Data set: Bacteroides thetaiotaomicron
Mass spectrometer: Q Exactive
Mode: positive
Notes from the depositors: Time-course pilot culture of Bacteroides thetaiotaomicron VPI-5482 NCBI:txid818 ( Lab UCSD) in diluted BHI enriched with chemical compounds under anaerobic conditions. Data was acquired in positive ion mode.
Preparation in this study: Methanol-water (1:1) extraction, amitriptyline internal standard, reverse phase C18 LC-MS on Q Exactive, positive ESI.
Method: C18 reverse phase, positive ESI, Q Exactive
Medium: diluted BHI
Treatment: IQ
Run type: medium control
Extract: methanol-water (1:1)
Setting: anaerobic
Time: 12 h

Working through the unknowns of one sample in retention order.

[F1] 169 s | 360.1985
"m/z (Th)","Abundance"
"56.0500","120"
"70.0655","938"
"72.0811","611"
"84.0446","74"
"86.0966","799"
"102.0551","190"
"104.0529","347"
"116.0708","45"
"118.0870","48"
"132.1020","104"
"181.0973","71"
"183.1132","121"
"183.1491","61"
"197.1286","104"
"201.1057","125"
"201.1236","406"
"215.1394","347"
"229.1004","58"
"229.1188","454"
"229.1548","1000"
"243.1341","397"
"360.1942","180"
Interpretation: Ion C16H30N3O4S+, likely [M+H]+ of C16H29N3O4S; structure open.

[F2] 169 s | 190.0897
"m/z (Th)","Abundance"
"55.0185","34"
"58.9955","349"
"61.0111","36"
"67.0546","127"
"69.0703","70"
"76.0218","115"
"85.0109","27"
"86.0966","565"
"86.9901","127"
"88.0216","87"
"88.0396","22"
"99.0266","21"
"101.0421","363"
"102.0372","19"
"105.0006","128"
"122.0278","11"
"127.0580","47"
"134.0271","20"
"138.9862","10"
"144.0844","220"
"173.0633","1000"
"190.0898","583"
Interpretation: Assigned ions: 173.0633 C8H13O2S+, 86.0966 C5H12N+. Tentatively 2-(2-methylpropyl)-1,3-thiazolidine-4-carboxylic acid, CC(C)CC1NC(C(=O)O)CS1 (C8H15NO2S, [M+H]+). Class: Carboxylic acids and derivatives.
Ranked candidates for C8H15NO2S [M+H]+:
  2-(2-methylpropyl)-1,3-thiazolidine-4-carboxylic acid, CC(C)CC1NC(C(=O)O)CS1 (0.67)
  2-butan-2-yl-1,3-thiazolidine-4-carboxylic acid, CCC(C)C1NC(C(=O)O)CS1 (0.05)
  other (0.28)

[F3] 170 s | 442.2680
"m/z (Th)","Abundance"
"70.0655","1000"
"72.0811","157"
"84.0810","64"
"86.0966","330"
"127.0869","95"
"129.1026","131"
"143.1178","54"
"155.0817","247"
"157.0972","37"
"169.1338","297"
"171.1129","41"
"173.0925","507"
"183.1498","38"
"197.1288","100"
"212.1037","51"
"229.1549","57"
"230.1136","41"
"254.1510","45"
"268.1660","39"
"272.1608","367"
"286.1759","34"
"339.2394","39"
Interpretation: Fragments: 272.1608 C12H22N3O4+, 173.0925 C7H13N2O3+, 70.0655 C4H8N+. [M+H]+ of C20H35N5O6; a weak lead is CCC(C)C(N)C(=O)N1CCCC1C(=O)NCC(=O)NC(C(=O)NCC(=O)O)C(C)C or something close to it. Class: Polypeptides.

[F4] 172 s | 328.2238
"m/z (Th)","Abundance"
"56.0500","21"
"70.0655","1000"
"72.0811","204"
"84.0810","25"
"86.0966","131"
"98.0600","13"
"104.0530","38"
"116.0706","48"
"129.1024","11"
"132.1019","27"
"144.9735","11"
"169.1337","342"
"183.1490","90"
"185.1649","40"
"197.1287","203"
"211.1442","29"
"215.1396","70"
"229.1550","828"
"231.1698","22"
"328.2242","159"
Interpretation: [M+H]+ of C16H29N3O4; a weak lead is Diprotin B, CC(C)CC(NC(=O)C1CCCN1C(=O)C(N)C(C)C)C(=O)O or something close to it. Class: Carboxylic acids and derivatives.
Ranked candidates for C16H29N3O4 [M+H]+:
  Diprotin B, CC(C)CC(NC(=O)C1CCCN1C(=O)C(N)C(C)C)C(=O)O (0.30)
  CCC(C)C(NC(=O)C1CCCN1C(=O)C(N)C(C)C)C(=O)O (0.11)
  other (0.59)

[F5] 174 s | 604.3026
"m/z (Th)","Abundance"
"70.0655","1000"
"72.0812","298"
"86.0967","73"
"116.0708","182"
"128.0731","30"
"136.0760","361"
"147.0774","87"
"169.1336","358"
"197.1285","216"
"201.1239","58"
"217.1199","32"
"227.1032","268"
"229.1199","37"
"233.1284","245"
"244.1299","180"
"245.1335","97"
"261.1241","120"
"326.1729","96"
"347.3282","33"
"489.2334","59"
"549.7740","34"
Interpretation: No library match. No confident formula. Small ions: 169.1336 C9H17N2O+, 136.0760 C8H10NO+, 116.0708 C5H10NO2+, 72.0812 C4H10N+, 70.0655 C4H8N+. Possible markers: 136.0760 (tyrosine immonium), 70.0655 (proline immonium).

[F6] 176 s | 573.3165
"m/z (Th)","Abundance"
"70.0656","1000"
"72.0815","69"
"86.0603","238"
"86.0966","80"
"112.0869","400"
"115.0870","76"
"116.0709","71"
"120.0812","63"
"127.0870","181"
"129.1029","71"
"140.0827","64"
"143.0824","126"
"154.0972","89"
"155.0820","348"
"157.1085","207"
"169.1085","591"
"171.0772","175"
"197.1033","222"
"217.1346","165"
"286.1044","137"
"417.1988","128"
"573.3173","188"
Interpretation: [M+H]+ of C27H40N8O6; a weak lead is NC(N)=NCCCC(N)C(=O)NCC(=O)N1CCCC1C(=O)NC(Cc1ccccc1)C(=O)N1CCCC1C(=O)O or something close to it.
Ranked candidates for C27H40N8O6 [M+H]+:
  NC(N)=NCCCC(N)C(=O)NCC(=O)N1CCCC1C(=O)NC(Cc1ccccc1)C(=O)N1CCCC1C(=O)O (0.42)
  other (0.58)

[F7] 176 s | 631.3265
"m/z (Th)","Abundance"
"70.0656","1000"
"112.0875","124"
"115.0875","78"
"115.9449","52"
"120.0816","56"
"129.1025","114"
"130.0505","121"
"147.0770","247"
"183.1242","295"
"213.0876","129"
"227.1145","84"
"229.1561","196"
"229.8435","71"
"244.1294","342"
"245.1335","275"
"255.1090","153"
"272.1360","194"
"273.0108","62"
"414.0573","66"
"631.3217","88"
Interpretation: Ion C26H47N8O8S+, likely [M+H]+ of C26H46N8O8S; structure open. A better scan would help confirm this.

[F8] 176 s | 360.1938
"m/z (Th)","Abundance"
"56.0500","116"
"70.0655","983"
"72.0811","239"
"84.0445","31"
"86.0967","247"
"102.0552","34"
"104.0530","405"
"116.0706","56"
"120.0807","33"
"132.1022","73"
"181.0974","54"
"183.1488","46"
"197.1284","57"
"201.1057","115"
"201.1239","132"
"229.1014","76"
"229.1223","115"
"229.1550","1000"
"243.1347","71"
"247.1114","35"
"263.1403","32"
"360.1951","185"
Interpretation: Ion C16H30N3O4S+, likely [M+H]+ of C16H29N3O4S; structure open.
Ranked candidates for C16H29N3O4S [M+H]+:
  Met-Pro-Leu, CSCCC(N)C(=O)N1CCCC1C(=O)NC(CC(C)C)C(=O)O (0.20)
  Met-Pro-Ile, CCC(C)C(NC(=O)C1CCCN1C(=O)C(N)CCSC)C(=O)O (0.17)
  other (0.63)
